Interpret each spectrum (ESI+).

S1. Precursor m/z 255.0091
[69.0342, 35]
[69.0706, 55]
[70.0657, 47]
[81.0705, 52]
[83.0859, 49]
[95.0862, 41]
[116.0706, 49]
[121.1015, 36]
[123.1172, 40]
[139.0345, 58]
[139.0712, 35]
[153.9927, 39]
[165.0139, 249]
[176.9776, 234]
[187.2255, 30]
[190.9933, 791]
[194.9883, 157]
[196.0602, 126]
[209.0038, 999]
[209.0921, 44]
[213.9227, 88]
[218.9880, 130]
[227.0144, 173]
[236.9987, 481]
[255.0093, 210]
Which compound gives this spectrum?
Candidate ion formulas, none certain: C7H12O6PS+ 0.08. Precursor loses H2O to 236.9987, CO to 227.0144, CH2O2 to 209.0038, CH2O2 + H2O to 190.9933. Eluted at 4.2 min.

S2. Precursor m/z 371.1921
[70.0658, 542] (C4H8N+)
[72.0814, 21]
[73.0291, 37]
[73.0475, 57]
[85.0290, 77] (C4H5O2+)
[91.0580, 70]
[97.0290, 39]
[111.0556, 78] (C5H7N2O+)
[115.0393, 26]
[127.0391, 32]
[136.0759, 23]
[139.0503, 33]
[145.0494, 81] (C6H9O4+)
[157.0610, 361] (C6H9N2O3+)
[163.0604, 38]
[165.0547, 35]
[169.1335, 31]
[182.0814, 40]
[187.1079, 25]
[215.1391, 999] (C10H19N2O3+)
[285.0099, 116]
[355.0699, 85]
[371.1923, 87] (precursor)
Which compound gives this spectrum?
Best ion formula, uncertain: C16H27N4O6+. Eluted at 4.2 min.

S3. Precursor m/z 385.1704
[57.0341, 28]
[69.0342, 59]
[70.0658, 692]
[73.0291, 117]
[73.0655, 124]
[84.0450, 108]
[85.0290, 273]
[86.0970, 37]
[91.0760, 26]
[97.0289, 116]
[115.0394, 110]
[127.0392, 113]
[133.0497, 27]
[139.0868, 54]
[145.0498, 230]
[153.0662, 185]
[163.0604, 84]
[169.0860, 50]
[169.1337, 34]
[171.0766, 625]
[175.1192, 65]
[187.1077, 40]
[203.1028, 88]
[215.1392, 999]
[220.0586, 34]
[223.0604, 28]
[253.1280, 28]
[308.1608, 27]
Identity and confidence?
Small ions: 171.0766 C7H11N2O3+, 153.0662 C7H9N2O2+, 139.0868 C7H11N2O+, 127.0392 C6H7O3+, 115.0394 C5H7O3+, 97.0289 C5H5O2+, 85.0290 C4H5O2+, 84.0450 C4H6NO+, 73.0655 C4H9O+, 73.0291 C3H5O2+, 70.0658 C4H8N+, 69.0342 C4H5O+. Often a marker: 70.0658 (proline immonium); isomers are possible. Eluted at 4.3 min.

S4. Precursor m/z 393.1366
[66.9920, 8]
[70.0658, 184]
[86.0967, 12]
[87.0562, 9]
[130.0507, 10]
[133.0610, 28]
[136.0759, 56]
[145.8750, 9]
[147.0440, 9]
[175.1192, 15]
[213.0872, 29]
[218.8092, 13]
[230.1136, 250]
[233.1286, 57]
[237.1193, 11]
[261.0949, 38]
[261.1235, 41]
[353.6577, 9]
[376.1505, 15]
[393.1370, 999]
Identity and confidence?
Precursor loses C5H8O4 to 261.0949. Small ions: 136.0759 C8H10NO+, 70.0658 C4H8N+. Often a marker: 136.0759 (tyrosine immonium), 70.0658 (proline immonium); isomers are possible. Eluted at 4.3 min.

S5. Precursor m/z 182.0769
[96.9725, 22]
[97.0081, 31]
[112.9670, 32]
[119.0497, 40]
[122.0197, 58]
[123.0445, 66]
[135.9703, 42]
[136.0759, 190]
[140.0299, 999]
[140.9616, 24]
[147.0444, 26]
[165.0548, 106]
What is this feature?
Precursor loses C3H6 to 140.0299. Eluted at 4.3 min.

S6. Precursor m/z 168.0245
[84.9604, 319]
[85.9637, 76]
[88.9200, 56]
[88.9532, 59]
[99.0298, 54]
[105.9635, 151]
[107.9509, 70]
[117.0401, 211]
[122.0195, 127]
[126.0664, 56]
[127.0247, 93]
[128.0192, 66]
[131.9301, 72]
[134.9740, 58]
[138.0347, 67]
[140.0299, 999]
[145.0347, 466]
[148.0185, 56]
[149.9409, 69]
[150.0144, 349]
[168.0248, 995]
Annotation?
Precursor loses H2O to 150.0144, CO to 140.0299, CH2O2 to 122.0195. Eluted at 4.4 min.

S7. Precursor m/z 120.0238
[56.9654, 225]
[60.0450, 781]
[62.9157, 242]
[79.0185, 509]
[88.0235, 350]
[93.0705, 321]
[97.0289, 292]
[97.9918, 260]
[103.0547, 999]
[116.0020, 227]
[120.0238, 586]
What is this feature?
Small ions: 60.0450 C2H6NO+. Eluted at 4.4 min.

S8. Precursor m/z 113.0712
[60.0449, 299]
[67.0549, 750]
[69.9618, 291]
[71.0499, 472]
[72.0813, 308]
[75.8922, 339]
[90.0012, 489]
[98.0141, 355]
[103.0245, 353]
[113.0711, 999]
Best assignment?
Ion C5H9N2O+, likely [M+H]+ of C5H8N2O; structure open. Eluted at 4.4 min.

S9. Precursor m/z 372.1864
[57.0343, 124] (C3H5O+)
[61.0291, 67] (C2H5O2+)
[69.0341, 123] (C4H5O+)
[73.0292, 540] (C3H5O2+)
[73.0475, 88]
[85.0290, 867] (C4H5O2+)
[91.0396, 67] (C3H7O3+)
[91.0579, 90]
[97.0289, 355] (C5H5O2+)
[109.0287, 61] (C6H5O2+)
[115.0394, 414] (C5H7O3+)
[127.0393, 341] (C6H7O3+)
[132.0665, 49]
[133.0498, 130] (C5H9O4+)
[145.0497, 999] (C6H9O4+)
[163.0603, 546] (C6H11O5+)
[174.1959, 47]
[187.0980, 47] (C9H15O4+)
[223.0600, 61]
[223.1178, 168] (C9H19O6+)
[223.9365, 45]
[241.0713, 47] (C11H13O6+)
[259.0807, 103]
[285.0101, 54]
[286.0098, 169]
[295.1023, 62] (C11H19O9+)
[352.0724, 52]
[356.0716, 102]
Best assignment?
Ion C14H30NO10+, likely [M+NH4]+ of C14H26O10; structure open. Eluted at 4.4 min.
Possible structures for C14H26O10 [M+NH4]+ (probability): CCCOC1OC(COC2OCC(O)C(O)C2O)C(O)C(O)C1O 0.11 | CC(C)OC1OC(COC2OCC(O)C(O)C2O)C(O)C(O)C1O 0.04 | CC(C)OC1OC(COC2OCC(O)(CO)C2O)C(O)C(O)C1O 0.03 | not listed 0.82

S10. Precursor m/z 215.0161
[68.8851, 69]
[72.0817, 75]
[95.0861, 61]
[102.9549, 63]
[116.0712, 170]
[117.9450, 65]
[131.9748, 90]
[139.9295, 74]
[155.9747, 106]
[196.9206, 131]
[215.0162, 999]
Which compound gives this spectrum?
Ion formula C6H8NaO7+; adduct and structure open. This ion alone may not settle the call. Eluted at 4.8 min.

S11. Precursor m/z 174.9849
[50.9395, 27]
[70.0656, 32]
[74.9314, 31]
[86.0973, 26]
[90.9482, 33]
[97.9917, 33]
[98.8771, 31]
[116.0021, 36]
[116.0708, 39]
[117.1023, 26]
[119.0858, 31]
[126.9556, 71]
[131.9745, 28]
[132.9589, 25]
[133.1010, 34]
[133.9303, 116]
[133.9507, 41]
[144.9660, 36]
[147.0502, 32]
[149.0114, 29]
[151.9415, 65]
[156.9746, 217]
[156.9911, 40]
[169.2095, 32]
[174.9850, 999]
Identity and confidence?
Reads as inorganic or metal-containing ion. This scan alone may not settle the call. Eluted at 5.3 min.

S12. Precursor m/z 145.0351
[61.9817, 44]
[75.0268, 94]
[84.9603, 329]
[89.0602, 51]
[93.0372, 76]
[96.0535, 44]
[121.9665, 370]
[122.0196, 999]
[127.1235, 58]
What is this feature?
Not annotated. Eluted at 5.4 min.

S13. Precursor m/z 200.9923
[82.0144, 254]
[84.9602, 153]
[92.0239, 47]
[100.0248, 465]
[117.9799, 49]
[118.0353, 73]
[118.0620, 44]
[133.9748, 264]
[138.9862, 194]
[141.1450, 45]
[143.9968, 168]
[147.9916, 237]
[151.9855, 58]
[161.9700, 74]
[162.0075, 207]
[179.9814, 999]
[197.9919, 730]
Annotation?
Reads as inorganic or metal-containing ion. This scan alone may not settle the call. Eluted at 6.0 min.

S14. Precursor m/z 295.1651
[51.0224, 34]
[57.0341, 45] (C3H5O+)
[70.0657, 51] (C4H8N+)
[73.0290, 122] (C3H5O2+)
[84.0450, 90] (C4H6NO+)
[85.0290, 74] (C4H5O2+)
[86.0970, 999] (C5H12N+)
[97.0288, 108] (C5H5O2+)
[111.8749, 42]
[113.9645, 40]
[115.0391, 91] (C5H7O3+)
[119.0494, 38]
[119.9323, 36]
[120.0809, 264] (C8H10N+)
[136.0757, 326] (C8H10NO+)
[163.8870, 38]
[165.0546, 46] (C9H9O3+)
[166.0865, 283] (C9H12NO2+)
[175.1196, 34]
[182.0812, 184] (C9H12NO3+)
[187.8116, 41]
[218.7506, 62]
[231.1127, 212] (C13H15N2O2+)
[235.0921, 38]
[277.1188, 162]
[295.1656, 89] (precursor)
What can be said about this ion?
Likely Ile-Tyr, CCC(C)C(N)C(=O)NC(Cc1ccc(O)cc1)C(=O)O or a close isomer (C15H22N2O4, [M+H]+). Eluted at 6.0 min.
Possible structures for C15H22N2O4 [M+H]+ (probability): H-Leu-Tyr-OH, CC(C)CC(N)C(=O)NC(Cc1ccc(O)cc1)C(=O)O 0.30 | Ile-Tyr, CCC(C)C(N)C(=O)NC(Cc1ccc(O)cc1)C(=O)O 0.11 | not listed 0.59

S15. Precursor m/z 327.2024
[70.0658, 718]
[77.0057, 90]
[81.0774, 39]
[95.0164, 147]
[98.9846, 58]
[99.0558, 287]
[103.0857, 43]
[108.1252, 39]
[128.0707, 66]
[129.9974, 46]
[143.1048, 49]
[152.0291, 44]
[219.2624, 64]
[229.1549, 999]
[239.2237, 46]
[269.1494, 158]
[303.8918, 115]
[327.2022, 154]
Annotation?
Candidate ion formulas, none certain: C15H27N4O4+ 0.36. Small ions: 128.0707 C6H10NO2+, 99.0558 C4H7N2O+, 70.0658 C4H8N+. Often a marker: 70.0658 (proline immonium); isomers are possible. Eluted at 6.2 min.

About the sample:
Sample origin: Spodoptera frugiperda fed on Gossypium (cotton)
Instrument: Q Exactive
Preparation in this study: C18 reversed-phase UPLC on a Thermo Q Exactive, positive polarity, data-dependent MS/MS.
Material: larval midgut content
Method: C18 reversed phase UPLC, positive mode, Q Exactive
Project: Massive Cotton pos gutcontent faeces
